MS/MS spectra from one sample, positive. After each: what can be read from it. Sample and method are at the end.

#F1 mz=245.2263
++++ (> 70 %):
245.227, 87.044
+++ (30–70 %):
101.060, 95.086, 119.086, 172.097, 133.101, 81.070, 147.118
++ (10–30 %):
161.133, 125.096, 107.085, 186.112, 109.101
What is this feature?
Assigned ions: 133.101 C10H13+, 119.086 C9H11+, 95.086 C7H11+. Composition C18H29+; not identified further. Estimated probability 0.96. It comes off at 3.9 min.

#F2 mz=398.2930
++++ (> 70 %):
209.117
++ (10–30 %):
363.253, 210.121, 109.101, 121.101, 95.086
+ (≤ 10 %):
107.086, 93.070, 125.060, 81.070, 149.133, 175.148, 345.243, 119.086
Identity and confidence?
Candidate ion formulas, none certain: C22H40NO5+ 0.31. Fragments with one fitting formula: 121.101 C9H13+, 109.101 C8H13+, 107.086 C8H11+, 95.086 C7H11+, 93.070 C7H9+. It comes off at 3.9 min.

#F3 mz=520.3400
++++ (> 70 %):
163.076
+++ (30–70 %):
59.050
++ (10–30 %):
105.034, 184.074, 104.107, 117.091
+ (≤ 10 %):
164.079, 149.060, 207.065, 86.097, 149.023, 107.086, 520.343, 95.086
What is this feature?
Main product ions: 163.076 C10H11O2+, 105.034 C7H5O+, 59.050 C3H7O+. Best ion formula, uncertain: C26H51NO7P+. Estimated probability 0.59. It comes off at 3.9 min.

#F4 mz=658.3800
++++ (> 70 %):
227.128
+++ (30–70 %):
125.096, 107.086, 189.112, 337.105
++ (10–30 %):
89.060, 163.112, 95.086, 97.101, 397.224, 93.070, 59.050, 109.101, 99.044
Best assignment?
Ion C33H56NO12+, likely [M+NH4]+ of C33H52O12; structure open. This scan alone may not settle the call. Estimated probability 0.72. It comes off at 3.8 min.

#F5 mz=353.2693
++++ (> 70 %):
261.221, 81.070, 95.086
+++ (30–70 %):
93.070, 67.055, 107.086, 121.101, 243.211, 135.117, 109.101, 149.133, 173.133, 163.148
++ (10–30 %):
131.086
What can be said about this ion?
Peaks explained: 261.221 C18H29O+, 95.086 C7H11+, 93.070 C7H9+, 81.070 C6H9+. A weak lead: MG 18:3, C21H36O4, [M+H]+. Estimated probability 0.57. It comes off at 3.9 min.

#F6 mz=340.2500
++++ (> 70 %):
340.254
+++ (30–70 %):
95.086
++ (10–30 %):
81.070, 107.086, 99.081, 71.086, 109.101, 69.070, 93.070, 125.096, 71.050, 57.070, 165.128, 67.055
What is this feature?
Best ion formula, uncertain: C19H34NO4+. This ion alone may not settle the call. Estimated probability 0.85. It comes off at 3.9 min.

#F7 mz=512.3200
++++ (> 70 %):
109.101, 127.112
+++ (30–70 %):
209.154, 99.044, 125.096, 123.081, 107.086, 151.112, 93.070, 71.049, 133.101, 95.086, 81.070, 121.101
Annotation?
Candidate ion formulas, none certain: C27H46NO8+ 0.21; C31H46NO3S+ 0.08. Fragments with one fitting formula: 133.101 C10H13+, 109.101 C8H13+, 107.086 C8H11+, 95.086 C7H11+, 93.070 C7H9+. It comes off at 3.9 min.

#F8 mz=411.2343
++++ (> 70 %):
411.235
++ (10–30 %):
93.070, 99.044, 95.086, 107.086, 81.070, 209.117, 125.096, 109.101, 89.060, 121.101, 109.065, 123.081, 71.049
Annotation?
Ion C20H36NaO7+, likely [M+Na]+ of C20H36O7; structure open. This scan alone may not settle the call. Estimated probability 0.74. It comes off at 3.9 min.

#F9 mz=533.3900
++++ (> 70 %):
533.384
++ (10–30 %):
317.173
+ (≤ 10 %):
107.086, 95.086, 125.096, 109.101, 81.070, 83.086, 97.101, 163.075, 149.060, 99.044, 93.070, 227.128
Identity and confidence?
Fragments with one fitting formula: 109.101 C8H13+, 107.086 C8H11+, 95.086 C7H11+, 83.086 C6H11+, 81.070 C6H9+. It comes off at 3.9 min.

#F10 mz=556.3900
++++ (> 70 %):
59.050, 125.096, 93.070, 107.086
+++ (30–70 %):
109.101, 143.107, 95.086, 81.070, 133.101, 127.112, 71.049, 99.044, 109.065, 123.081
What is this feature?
Fragments with one fitting formula: 109.101 C8H13+, 107.086 C8H11+, 95.086 C7H11+, 93.070 C7H9+, 59.050 C3H7O+. It comes off at 3.9 min.

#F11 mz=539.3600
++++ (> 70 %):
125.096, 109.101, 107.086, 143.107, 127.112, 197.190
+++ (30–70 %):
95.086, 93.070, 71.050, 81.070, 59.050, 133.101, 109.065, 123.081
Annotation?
Main product ions: 125.096 C8H13O+, 109.101 C8H13+. Best ion formula, uncertain: C30H51O8+. Estimated probability 0.88. It comes off at 3.8 min.

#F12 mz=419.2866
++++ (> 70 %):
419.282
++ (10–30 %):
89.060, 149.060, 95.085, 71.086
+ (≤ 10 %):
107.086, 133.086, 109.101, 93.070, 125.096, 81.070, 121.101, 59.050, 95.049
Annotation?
Candidate ion formulas, none certain: C19H39N4O6+ 0.15. Fragments with one fitting formula: 109.101 C8H13+, 107.086 C8H11+, 95.085 C7H11+, 89.060 C4H9O2+, 71.086 C5H11+. Commonly read as 89.060 (polyethylene glycol unit), though other structures fit. It comes off at 3.9 min.

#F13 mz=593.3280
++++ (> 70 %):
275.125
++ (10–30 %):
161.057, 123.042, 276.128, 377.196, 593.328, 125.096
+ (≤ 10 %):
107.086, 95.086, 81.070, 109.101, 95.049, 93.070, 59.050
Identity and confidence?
Ion C30H50NaO10+, likely [M+Na]+ of C30H50O10; structure open. This ion alone may not settle the call. Estimated probability 0.79. It comes off at 3.9 min.

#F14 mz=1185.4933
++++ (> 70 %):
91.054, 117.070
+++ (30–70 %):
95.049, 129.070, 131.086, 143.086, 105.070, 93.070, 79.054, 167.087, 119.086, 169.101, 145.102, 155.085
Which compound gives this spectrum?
Fragments with one fitting formula: 143.086 C11H11+, 131.086 C10H11+, 129.070 C10H9+, 117.070 C9H9+, 91.054 C7H7+. Commonly read as 91.054 (benzyl or tropylium), though other structures fit. It comes off at 3.9 min.

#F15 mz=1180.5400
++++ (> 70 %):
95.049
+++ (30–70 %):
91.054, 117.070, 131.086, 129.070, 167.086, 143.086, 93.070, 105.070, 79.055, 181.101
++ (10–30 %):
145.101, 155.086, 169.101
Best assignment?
Fragments with one fitting formula: 143.086 C11H11+, 131.086 C10H11+, 129.070 C10H9+, 117.070 C9H9+, 91.054 C7H7+. Commonly read as 91.054 (benzyl or tropylium), though other structures fit. It comes off at 3.9 min.

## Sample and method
Sample origin: Homo sapiens
Acquired on: Q Exactive
Extract: ethanol-water (9:1)
Material: arm skin swab
Method: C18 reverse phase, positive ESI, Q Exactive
Time: day 0
